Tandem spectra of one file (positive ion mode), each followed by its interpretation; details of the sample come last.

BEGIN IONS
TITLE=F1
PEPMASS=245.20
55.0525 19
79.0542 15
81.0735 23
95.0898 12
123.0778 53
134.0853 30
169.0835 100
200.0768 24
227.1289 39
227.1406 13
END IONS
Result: Likely inorganic or metal-containing ion. This scan alone may not settle the call. tR 432 s.

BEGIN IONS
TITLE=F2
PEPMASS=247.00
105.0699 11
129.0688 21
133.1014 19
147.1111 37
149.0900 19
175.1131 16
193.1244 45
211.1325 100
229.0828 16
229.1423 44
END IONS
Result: Likely inorganic or metal-containing ion. This scan alone may not settle the call. tR 432 s.

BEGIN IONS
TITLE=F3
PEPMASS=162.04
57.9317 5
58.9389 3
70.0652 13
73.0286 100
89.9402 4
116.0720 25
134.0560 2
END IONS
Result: Low-mass fragments fit 73.0286 C3H5O2+. No formula scored well. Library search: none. tR 433 s.

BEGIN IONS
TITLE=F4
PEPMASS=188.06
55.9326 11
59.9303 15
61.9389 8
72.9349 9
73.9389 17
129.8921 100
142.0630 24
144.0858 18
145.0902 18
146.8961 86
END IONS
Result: Likely inorganic or metal-containing ion. This scan alone may not settle the call. tR 433 s.

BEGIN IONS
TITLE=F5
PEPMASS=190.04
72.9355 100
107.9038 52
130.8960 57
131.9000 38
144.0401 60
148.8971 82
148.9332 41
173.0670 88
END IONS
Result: Likely inorganic or metal-containing ion. This scan alone may not settle the call. tR 433 s.

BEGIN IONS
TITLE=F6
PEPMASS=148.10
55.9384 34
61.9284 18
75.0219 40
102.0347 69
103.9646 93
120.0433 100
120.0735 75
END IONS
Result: Likely inorganic or metal-containing ion. This scan alone may not settle the call. tR 433 s.

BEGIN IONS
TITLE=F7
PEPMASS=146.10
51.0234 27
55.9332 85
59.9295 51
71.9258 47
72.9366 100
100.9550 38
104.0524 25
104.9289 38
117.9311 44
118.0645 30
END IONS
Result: Likely inorganic or metal-containing ion. tR 434 s.

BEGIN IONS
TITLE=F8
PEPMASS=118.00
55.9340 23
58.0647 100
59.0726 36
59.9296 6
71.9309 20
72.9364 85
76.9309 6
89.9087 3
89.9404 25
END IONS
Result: Likely inorganic or metal-containing ion. tR 434 s.

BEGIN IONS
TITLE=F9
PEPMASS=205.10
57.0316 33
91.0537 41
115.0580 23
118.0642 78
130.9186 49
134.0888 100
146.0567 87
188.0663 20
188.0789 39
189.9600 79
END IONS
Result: Likely inorganic or metal-containing ion. This scan alone may not settle the call. tR 434 s.

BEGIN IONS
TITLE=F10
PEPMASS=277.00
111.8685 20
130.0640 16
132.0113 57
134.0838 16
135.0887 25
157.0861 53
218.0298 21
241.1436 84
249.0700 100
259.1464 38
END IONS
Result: Likely inorganic or metal-containing ion. This scan alone may not settle the call. tR 434 s.

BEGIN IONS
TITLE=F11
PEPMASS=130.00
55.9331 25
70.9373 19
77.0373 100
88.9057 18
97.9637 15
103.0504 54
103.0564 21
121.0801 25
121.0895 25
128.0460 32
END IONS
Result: Likely inorganic or metal-containing ion. This scan alone may not settle the call. tR 434 s.

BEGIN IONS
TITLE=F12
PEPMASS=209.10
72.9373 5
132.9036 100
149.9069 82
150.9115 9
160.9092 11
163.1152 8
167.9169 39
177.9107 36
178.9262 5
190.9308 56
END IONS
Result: Likely inorganic or metal-containing ion. tR 435 s.

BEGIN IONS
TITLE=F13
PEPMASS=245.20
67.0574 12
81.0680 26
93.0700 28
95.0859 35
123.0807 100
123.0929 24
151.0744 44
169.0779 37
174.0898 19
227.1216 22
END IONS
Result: Likely inorganic or metal-containing ion. This scan alone may not settle the call. tR 435 s.

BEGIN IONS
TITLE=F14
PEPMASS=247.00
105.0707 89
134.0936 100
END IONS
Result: Likely inorganic or metal-containing ion. This scan alone may not settle the call. The spectrum may be mixed. tR 435 s.

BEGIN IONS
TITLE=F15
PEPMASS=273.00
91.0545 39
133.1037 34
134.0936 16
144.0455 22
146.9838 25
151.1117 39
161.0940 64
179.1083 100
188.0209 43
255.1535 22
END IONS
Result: No formula scored well. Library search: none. tR 435 s.

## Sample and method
Organism or sample type: Mus musculus
Acquired on: ABI Sciex 5600 TripleTOF
Genotype: Ahr heterozygous (Ahr+/-)
Treatment: none (chow diet)
Material: serum
This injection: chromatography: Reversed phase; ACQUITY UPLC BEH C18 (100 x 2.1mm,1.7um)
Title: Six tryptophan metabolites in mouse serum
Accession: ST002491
